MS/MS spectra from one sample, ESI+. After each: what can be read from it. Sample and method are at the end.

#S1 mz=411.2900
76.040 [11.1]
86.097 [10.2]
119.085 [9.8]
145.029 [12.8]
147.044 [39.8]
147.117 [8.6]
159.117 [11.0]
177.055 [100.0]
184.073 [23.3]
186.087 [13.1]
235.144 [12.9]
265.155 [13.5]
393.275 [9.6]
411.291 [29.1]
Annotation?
Small ions: 159.117 C12H15+, 86.097 C5H12N+, 76.040 C2H6NO2+. RT 254 s.

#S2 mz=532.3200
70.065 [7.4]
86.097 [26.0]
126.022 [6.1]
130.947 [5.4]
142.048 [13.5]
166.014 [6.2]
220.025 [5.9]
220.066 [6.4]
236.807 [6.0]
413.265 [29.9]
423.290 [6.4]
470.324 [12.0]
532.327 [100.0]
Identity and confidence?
Small ions: 86.097 C5H12N+, 70.065 C4H8N+. RT 263 s.

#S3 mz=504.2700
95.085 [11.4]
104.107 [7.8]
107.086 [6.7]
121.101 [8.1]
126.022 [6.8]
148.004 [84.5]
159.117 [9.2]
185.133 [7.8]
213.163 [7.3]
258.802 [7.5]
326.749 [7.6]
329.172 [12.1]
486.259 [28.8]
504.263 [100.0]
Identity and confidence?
Neutral losses: H2O to 486.259. Small ions: 159.117 C12H15+, 121.101 C9H13+, 95.085 C7H11+. RT 264 s.

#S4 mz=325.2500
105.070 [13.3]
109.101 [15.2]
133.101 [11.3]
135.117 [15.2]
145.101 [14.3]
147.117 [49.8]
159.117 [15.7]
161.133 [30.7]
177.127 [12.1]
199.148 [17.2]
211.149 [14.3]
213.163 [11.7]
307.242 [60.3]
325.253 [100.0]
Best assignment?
Small ions: 161.133 C12H17+, 159.117 C12H15+, 147.117 C11H15+. RT 268 s.

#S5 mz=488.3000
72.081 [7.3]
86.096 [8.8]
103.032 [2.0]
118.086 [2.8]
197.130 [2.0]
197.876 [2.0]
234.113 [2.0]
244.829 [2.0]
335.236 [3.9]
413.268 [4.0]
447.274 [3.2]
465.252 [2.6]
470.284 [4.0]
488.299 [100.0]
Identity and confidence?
Neutral losses: C2H5NO2 to 413.268. Fragments: 447.274 C26H39O6+, 413.268 C26H37O4+, 335.236 C24H31O+, 118.086 C5H12NO2+, 86.096 C5H12N+, 72.081 C4H10N+. Tentative composition C28H42NO6+. Confidence 0.59. RT 276 s.

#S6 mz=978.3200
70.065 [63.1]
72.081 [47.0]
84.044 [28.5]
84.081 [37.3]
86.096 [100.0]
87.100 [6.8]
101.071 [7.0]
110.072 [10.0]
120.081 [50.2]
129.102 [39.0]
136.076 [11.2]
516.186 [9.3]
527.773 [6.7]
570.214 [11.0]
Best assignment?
Small ions: 120.081 C8H10N+, 86.096 C5H12N+, 70.065 C4H8N+. RT 277 s.

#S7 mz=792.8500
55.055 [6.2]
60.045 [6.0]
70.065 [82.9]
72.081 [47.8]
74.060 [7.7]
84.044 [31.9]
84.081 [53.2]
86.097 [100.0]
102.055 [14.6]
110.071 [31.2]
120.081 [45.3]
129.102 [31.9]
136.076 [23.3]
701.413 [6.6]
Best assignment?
Small ions: 86.097 C5H12N+, 84.081 C5H10N+, 70.065 C4H8N+. RT 282 s.

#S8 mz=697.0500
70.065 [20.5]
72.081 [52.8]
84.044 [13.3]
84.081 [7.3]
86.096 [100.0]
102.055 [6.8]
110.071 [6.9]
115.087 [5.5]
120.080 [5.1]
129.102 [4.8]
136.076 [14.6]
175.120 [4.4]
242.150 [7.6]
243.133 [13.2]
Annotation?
Small ions: 86.096 C5H12N+, 72.081 C4H10N+, 70.065 C4H8N+. RT 304 s.

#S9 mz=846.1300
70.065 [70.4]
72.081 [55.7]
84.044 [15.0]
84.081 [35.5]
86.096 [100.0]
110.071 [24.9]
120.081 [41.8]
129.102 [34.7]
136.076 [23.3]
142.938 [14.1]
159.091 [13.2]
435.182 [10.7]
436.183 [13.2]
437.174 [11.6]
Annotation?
Small ions: 86.096 C5H12N+, 72.081 C4H10N+, 70.065 C4H8N+. RT 309 s.

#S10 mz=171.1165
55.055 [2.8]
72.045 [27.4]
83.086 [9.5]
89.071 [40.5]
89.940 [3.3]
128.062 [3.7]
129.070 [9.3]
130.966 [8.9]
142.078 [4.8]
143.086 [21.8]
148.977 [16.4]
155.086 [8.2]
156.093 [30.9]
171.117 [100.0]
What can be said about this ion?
Neutral losses: C2H4 to 143.086, C3H6 to 129.070. Ion formula C13H15+; adduct and structure open. A better scan would help confirm this. RT 310 s.

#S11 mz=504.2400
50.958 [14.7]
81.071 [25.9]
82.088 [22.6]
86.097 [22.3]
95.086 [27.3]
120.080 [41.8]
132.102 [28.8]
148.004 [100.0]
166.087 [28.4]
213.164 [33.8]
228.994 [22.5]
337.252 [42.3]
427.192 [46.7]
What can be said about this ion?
Small ions: 132.102 C6H14NO2+, 120.080 C8H10N+, 95.086 C7H11+. Tentative formulas, best first: C30H35ClN3O2+ 0.09. RT 320 s.

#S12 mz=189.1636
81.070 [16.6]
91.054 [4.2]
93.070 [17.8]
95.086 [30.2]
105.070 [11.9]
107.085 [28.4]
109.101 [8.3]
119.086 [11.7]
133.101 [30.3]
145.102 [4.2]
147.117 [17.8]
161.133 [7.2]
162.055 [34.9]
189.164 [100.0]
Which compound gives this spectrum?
Neutral losses: C2H4 to 161.133, C3H6 to 147.117, C4H8 to 133.101. Fragments: 133.101 C10H13+, 107.085 C8H11+, 95.086 C7H11+. Ion formula C14H21+; adduct and structure open. Confidence 1.00. RT 332 s.

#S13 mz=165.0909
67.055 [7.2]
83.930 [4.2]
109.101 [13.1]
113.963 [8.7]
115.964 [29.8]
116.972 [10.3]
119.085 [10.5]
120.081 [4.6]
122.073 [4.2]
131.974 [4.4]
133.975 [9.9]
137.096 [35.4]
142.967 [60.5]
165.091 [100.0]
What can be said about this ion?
Neutral losses: CO to 137.096, CH2O2 to 119.085. Assigned ions: 137.096 C9H13O+, 109.101 C8H13+. C10H13O2+; most likely C10H12O2 as [M+H]+. No structure assigned. RT 342 s.

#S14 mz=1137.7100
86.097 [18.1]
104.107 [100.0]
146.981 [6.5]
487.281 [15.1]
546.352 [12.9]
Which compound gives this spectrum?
Small ions: 104.107 C5H14NO+, 86.097 C5H12N+. RT 405 s.

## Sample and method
Source: Mus musculus
Acquired on: Q Exactive
Preparation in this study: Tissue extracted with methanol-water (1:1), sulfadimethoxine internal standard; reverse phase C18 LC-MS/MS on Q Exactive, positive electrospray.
Material: jejunum
Method: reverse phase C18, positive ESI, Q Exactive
Extract: methanol-water (1:1)
Project: ABX 3D Mouse Plates 1-16
Tags: 3DMouse
